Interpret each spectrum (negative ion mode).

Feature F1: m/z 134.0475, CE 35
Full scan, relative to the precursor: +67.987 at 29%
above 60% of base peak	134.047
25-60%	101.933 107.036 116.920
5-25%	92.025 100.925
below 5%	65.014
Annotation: Ion formula C5H4N5-; adduct and structure open. RT = 587 s

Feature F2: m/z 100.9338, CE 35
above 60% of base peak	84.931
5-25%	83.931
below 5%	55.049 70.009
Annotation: Likely inorganic or metal-containing ion. RT = 588 s

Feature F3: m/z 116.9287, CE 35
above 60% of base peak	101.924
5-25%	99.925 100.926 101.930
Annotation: Likely inorganic or metal-containing ion. RT = 588 s

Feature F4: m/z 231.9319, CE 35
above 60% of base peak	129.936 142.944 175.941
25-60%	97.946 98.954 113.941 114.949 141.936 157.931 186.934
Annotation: Likely inorganic or metal-containing ion. RT = 588 s

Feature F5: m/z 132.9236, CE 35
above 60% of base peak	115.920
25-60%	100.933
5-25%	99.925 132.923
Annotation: Likely inorganic or metal-containing ion. RT = 588 s

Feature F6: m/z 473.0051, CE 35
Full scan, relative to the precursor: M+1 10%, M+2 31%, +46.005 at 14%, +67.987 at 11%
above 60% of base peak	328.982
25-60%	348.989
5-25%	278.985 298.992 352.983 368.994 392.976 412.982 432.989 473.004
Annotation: Likely metal adduct ion. RT = 589 s

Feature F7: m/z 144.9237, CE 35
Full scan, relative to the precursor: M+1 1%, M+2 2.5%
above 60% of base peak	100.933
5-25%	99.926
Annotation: Likely inorganic or metal-containing ion. RT = 589 s

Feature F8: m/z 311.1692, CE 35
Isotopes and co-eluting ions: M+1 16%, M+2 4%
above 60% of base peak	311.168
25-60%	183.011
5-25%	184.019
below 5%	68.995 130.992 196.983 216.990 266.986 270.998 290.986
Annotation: Ion C17H27O3S-, likely [M-H]- of C17H28O3S; structure open. This spectrum alone may not be enough to confirm it. RT = 589 s.
Peak assignments: 183.011 C8H7O3S- | 184.019 C8H8O3S-• | 311.168 precursor

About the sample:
Organism: Homo sapiens
Mass spectrometer: Thermo Orbitrap Fusion Lumos Tribrid
Method: reversed-phase negative mode
Clinical group: leukemia
Material: pre-infusion CD19 CAR-T cells
This injection: sample source: CAR-T cells; outcome: Short term responders
Project: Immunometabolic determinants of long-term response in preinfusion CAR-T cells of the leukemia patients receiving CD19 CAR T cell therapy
